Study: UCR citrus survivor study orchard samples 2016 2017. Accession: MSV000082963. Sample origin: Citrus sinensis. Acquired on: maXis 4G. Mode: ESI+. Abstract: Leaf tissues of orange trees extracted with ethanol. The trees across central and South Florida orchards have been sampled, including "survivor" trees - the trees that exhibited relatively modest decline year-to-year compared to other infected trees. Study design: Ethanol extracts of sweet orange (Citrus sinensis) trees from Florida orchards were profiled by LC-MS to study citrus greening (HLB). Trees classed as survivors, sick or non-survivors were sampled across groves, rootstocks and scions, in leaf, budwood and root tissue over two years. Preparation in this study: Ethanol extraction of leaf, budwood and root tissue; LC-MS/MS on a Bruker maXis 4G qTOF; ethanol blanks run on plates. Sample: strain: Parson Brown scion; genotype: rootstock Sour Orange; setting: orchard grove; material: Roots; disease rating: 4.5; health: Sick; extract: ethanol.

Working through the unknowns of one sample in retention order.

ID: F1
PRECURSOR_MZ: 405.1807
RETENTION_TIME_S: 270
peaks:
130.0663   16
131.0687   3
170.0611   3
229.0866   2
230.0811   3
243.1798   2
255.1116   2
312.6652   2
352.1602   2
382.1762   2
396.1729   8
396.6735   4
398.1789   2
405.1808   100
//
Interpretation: Ion formula probably C24H25N2O4+.
Assigned peaks: m/z 130.0663 C9H8N+ | m/z 170.0611 C11H8NO+ | m/z 229.0866 C14H13O3+ | m/z 230.0811 C13H12NO3+ | m/z 255.1116 C15H15N2O2+ | m/z 405.1808 C24H25N2O4+ (precursor)

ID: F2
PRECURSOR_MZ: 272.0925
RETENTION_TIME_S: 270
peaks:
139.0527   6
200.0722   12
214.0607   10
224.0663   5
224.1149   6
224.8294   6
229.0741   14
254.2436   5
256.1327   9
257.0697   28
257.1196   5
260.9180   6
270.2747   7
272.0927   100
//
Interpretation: The ion is C15H14NO4+. This scan alone may not settle the call.

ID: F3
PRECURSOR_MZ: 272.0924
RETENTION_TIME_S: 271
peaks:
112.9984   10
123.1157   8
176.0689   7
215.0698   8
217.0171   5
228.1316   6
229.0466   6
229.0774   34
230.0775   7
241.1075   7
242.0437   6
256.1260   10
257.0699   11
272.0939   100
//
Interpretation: The ion is C15H14NO4+. This scan alone may not settle the call.

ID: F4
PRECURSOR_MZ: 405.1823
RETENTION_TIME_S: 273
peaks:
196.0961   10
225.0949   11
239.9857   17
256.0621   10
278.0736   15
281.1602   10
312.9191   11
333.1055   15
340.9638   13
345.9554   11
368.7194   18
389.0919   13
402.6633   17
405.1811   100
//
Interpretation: Ion formula probably C24H25N2O4+. This scan alone may not settle the call. Some main peaks are unassigned, so the spectrum may be mixed.

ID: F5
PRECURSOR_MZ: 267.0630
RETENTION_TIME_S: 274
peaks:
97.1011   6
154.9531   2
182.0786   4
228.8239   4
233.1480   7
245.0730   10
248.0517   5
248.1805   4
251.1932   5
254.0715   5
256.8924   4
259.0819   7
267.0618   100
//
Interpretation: The ion is C14H12NaO4+. This ion alone may not settle the call.

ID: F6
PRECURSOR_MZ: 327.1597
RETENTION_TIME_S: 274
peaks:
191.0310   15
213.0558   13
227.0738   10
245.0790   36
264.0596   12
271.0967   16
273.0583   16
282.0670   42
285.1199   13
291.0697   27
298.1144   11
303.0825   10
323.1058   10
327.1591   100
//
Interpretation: The ion is C20H23O4+. This scan alone may not settle the call. Some main peaks are unassigned, so the spectrum may be mixed.

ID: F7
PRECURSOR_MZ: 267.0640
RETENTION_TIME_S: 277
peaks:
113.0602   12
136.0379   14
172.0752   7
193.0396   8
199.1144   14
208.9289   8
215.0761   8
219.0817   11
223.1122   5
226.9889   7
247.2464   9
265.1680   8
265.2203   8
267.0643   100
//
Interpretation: Ion formula probably C14H12NaO4+. This ion alone may not settle the call.

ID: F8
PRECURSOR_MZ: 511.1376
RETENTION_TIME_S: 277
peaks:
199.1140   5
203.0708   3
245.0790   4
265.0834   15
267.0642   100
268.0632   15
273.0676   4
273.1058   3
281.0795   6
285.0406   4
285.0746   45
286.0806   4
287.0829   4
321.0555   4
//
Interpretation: Formula candidates: C22H27N2O10S+ (score 0.09, explains 91%). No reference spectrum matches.
